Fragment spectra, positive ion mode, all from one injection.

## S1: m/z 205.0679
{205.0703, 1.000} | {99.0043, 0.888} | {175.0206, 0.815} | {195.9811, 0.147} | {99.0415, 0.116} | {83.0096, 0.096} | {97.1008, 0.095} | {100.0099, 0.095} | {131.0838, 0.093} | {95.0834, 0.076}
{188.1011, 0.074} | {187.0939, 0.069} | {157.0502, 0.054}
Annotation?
Ranked ion formulas (unconfirmed): C6H14NaO6+ 0.12. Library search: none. RT 138 s.

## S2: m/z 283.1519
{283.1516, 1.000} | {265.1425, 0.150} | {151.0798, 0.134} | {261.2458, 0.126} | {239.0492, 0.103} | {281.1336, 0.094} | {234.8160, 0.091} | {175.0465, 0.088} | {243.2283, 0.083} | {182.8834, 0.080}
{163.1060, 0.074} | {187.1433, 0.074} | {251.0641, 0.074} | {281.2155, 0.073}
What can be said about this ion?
Best ion formula, uncertain: C15H23O5+. A better scan would help confirm this. RT 149 s.

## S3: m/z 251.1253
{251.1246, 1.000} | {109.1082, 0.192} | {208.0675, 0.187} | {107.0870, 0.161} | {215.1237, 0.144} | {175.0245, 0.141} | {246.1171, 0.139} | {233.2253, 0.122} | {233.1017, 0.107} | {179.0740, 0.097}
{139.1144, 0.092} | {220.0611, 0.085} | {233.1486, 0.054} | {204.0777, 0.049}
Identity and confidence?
Best ion formula, uncertain: C12H20NaO4+. A better scan would help confirm this. RT 134 s.

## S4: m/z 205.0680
{205.0692, 1.000} <precursor> | {99.0060, 0.936} <C2H4NaO3+ (C4H10O3 lost)> | {175.0211, 0.381} <C4H8NaO6+ (C2H6 lost)> | {157.0471, 0.121} <C5H10NaO4+ (CH4O2 lost)> | {187.0912, 0.118} | {117.0183, 0.077} <C4H5O4+ (C2H9NaO2 lost)> | {149.1304, 0.056} | {187.1108, 0.054} | {86.0583, 0.053} | {106.9438, 0.051}
{165.0081, 0.047} | {139.1071, 0.045} | {151.1463, 0.041} | {141.0905, 0.040}
What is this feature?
Best ion formula, uncertain: C6H14NaO6+. This ion alone may not settle the call. RT 141 s.

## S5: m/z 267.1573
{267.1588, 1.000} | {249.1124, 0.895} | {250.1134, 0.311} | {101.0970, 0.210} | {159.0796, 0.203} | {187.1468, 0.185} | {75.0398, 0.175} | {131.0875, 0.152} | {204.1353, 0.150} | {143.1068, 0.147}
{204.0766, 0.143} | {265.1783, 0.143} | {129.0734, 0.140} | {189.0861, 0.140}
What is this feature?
Best ion formula, uncertain: C15H23O4+. A better scan would help confirm this. RT 149 s.

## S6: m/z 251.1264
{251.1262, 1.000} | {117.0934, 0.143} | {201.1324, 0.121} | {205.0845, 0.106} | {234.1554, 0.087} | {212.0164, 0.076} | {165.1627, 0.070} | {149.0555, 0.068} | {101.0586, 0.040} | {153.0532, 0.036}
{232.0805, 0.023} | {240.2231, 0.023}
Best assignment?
Best ion formula, uncertain: C12H20NaO4+. A better scan would help confirm this. RT 136 s.

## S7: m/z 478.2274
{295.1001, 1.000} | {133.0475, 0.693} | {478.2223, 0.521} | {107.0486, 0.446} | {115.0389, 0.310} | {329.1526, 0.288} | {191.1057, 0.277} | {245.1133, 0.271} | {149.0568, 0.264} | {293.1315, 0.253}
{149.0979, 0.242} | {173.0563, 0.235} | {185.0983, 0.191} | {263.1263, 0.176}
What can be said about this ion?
Fragments with one fitting formula: 115.0389 C5H7O3+. Formula: undetermined. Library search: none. RT 145 s.

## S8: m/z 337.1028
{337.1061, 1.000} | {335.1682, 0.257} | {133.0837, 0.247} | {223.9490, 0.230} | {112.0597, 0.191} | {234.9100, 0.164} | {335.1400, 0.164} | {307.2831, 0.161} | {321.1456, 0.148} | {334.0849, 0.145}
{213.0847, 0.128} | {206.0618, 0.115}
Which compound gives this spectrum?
Best ion formula, uncertain: C18H18NaO5+. This ion alone may not settle the call. Much of the strong signal is not assigned to this ion. RT 130 s.

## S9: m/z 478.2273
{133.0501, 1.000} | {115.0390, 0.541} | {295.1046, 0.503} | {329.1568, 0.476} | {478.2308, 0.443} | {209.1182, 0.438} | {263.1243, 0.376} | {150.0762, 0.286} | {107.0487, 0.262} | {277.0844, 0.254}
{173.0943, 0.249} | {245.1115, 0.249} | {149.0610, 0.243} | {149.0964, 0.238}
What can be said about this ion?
Ion formula C21H36NO11+; adduct and structure open. RT 144 s.

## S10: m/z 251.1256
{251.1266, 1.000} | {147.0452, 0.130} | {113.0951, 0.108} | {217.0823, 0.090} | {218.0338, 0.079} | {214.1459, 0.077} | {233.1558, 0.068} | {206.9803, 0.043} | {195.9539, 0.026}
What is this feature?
Best ion formula, uncertain: C12H20NaO4+. A better scan would help confirm this. RT 144 s.

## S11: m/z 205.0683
{99.0057, 1.000} <C2H4NaO3+ (C4H10O3 lost)> | {205.0665, 0.559} <precursor> | {175.0204, 0.380} <C4H8NaO6+ (C2H6 lost)> | {81.0325, 0.171} <C5H5O+ (CH9NaO5 lost)> | {134.1041, 0.085} | {105.0545, 0.081} <C4H9O3+ (C2H5NaO3 lost)> | {187.0980, 0.081} | {123.0773, 0.078} | {169.0858, 0.078} | {157.0457, 0.068} <C5H10NaO4+ (CH4O2 lost)>
{169.1166, 0.068} | {192.9638, 0.063} | {100.0100, 0.062} | {109.0995, 0.060}
What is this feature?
Best ion formula, uncertain: C6H14NaO6+. This ion alone may not settle the call. RT 143 s.

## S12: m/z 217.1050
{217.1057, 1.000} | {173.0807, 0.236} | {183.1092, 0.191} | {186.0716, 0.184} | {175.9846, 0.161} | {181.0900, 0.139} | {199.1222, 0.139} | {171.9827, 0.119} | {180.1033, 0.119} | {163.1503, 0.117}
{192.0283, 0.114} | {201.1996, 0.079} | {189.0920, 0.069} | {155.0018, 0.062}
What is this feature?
Best ion formula, uncertain: C10H17O5+. A better scan would help confirm this. RT 153 s.

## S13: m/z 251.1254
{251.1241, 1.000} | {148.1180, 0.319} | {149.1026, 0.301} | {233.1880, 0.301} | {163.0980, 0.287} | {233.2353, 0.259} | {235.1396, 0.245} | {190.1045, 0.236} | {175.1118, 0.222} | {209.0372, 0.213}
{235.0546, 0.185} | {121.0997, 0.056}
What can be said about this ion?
Best ion formula, uncertain: C12H20NaO4+. A better scan would help confirm this. RT 138 s.

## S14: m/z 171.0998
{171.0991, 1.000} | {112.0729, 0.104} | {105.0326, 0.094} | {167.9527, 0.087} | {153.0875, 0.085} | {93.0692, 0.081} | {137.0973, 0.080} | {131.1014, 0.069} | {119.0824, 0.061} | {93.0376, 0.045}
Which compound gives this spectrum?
Best ion formula, uncertain: C7H16NaO3+. A better scan would help confirm this. RT 129 s.

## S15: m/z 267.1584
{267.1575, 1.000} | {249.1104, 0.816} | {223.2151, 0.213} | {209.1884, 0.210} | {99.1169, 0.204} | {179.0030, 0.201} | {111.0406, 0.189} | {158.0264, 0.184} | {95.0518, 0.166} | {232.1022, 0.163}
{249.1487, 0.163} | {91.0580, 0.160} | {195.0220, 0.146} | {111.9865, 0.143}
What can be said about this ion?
Best ion formula, uncertain: C15H23O4+. A better scan would help confirm this. Much of the strong signal is not assigned to this ion. RT 145 s.

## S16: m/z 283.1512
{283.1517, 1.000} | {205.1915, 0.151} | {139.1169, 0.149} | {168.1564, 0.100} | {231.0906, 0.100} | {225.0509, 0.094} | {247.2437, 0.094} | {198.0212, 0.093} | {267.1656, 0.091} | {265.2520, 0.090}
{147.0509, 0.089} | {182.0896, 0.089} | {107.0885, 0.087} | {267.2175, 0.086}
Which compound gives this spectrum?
Best ion formula, uncertain: C15H23O5+. A better scan would help confirm this. RT 146 s.

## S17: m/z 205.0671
{99.0048, 1.000} <C2H4NaO3+ (C4H10O3 lost)> | {205.0649, 0.365} | {175.0188, 0.314} | {163.9740, 0.083} | {157.0490, 0.076} | {82.0373, 0.069} | {163.1192, 0.066} | {195.0459, 0.066} | {177.0477, 0.063} | {125.0953, 0.058}
{181.9415, 0.057} | {113.0802, 0.054} | {188.1006, 0.053} | {157.0019, 0.050}
Annotation?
Ion C6H14NaO6+, likely [M+Na]+ of C6H14O6; structure open. This ion alone may not settle the call. RT 151 s.

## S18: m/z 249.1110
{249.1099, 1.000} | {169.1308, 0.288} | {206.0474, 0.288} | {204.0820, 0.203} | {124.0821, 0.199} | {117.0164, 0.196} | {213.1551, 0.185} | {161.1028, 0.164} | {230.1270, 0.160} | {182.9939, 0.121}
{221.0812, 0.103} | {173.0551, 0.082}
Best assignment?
Ion formula C14H17O4+; adduct and structure open. A better scan would help confirm this. RT 151 s.

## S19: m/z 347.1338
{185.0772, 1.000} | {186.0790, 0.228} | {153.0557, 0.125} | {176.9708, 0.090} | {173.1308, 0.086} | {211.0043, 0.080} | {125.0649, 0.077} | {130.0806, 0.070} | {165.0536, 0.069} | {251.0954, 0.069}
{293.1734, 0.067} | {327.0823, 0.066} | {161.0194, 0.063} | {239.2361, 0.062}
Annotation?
Ion formula C15H23O9+; adduct and structure open. A better scan would help confirm this. Much of the strong signal is not assigned to this ion. RT 133 s.

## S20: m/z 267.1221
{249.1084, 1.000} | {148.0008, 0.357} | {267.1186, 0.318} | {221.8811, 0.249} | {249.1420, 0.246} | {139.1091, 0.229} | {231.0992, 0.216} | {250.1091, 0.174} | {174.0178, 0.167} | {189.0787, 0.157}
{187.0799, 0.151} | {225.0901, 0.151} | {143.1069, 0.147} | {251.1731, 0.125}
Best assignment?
Ion formula C14H19O5+; adduct and structure open. A better scan would help confirm this. RT 150 s.

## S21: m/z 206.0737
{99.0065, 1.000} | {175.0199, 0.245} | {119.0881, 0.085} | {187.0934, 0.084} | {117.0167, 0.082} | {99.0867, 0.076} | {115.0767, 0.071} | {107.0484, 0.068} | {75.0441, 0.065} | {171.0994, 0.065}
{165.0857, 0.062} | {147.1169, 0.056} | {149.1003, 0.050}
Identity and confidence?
Formula: undetermined. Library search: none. RT 145 s.

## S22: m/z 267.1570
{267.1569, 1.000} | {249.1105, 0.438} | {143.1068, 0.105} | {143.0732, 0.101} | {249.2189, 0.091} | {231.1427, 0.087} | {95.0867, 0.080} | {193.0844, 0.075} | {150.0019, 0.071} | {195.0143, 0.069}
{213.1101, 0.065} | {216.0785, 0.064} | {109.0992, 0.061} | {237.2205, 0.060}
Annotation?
Best ion formula, uncertain: C15H23O4+. A better scan would help confirm this. RT 153 s.

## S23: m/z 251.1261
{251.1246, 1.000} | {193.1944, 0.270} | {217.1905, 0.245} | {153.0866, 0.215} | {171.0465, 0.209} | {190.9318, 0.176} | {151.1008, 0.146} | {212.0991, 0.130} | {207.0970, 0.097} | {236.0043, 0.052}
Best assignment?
Best ion formula, uncertain: C12H20NaO4+. A better scan would help confirm this. RT 139 s.

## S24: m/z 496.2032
{185.0806, 1.000} <C9H13O4+> | {299.1254, 0.210} <C18H19O4+ (C2H15NO9 lost)> | {317.1306, 0.186} | {347.1337, 0.181} <C15H23O9+ (C5H11NO4 lost)> | {299.1991, 0.133} | {281.0995, 0.124} | {227.0888, 0.115} | {267.1249, 0.102} | {115.0413, 0.091} | {133.0526, 0.084}
{239.0873, 0.083} | {282.1049, 0.082} | {197.0785, 0.081} | {212.0680, 0.081}
What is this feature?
Ion C20H34NO13+, likely [M+NH4]+ of C20H30O13; structure open. RT 130 s.

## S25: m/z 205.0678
{99.0061, 1.000} <C2H4NaO3+ (C4H10O3 lost)> | {205.0660, 0.763} <precursor> | {175.0209, 0.162} <C4H8NaO6+ (C2H6 lost)> | {117.0154, 0.082} <C2H6NaO4+ (C4H8O2 lost)> | {84.9612, 0.079} | {160.0364, 0.060} | {156.9980, 0.054} | {203.1281, 0.052} | {181.9864, 0.049} | {95.0770, 0.048}
{100.0062, 0.048} | {105.0357, 0.048} | {181.9456, 0.044}
Annotation?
Best ion formula, uncertain: C6H14NaO6+. RT 133 s.

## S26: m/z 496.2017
{185.0798, 1.000} <C9H13O4+> | {209.0795, 0.172} <C11H13O4+> | {227.0921, 0.156} <C11H15O5+> | {198.0909, 0.102} <C13H12NO+> | {299.1172, 0.102} | {186.0879, 0.097} | {167.0709, 0.090} <C9H11O3+> | {281.1001, 0.074} | {341.1395, 0.064} | {207.0749, 0.062}
{193.0496, 0.053} <C10H9O4+> | {145.0535, 0.051} | {153.0589, 0.051} | {133.0510, 0.048}
Which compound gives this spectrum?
Likely Kelampayoside A, COc1cc(OC2OC(COC3OCC(O)(CO)C3O)C(O)C(O)C2O)cc(OC)c1OC or a close isomer (C20H30O13, [M+NH4]+). RT 133 s.
Possible structures for C20H30O13 [M+NH4]+ (probability): Kelampayoside A, COc1cc(OC2OC(COC3OCC(O)(CO)C3O)C(O)C(O)C2O)cc(OC)c1OC (0.15); COc1cc(OC2OC(COC3OCC(O)C(O)C3O)C(O)C(O)C2O)cc(OC)c1OC (0.08); COc1cc(OC2OC(COC3OC(CO)C(O)C3O)C(O)C(O)C2O)cc(OC)c1OC (0.03); not listed (0.74)

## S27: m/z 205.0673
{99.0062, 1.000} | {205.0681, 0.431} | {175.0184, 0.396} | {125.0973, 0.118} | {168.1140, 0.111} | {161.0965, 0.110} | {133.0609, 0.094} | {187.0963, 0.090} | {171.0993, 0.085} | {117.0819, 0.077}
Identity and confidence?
Ion C6H14NaO6+, likely [M+Na]+ of C6H14O6; structure open. This ion alone may not settle the call. RT 150 s.

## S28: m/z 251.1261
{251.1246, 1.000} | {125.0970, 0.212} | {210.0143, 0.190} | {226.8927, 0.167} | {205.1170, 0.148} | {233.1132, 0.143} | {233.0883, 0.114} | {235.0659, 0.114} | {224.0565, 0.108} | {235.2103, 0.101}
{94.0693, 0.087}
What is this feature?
Best ion formula, uncertain: C12H20NaO4+. A better scan would help confirm this. RT 129 s.

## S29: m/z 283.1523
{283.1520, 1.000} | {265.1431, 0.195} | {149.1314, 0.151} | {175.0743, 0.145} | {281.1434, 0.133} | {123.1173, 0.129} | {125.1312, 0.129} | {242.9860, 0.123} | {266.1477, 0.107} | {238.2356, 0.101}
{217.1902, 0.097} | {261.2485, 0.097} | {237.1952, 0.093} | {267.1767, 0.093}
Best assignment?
Best ion formula, uncertain: C15H23O5+. A better scan would help confirm this. RT 142 s.

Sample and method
Instrument: maXis
Run type: blank
Dataset: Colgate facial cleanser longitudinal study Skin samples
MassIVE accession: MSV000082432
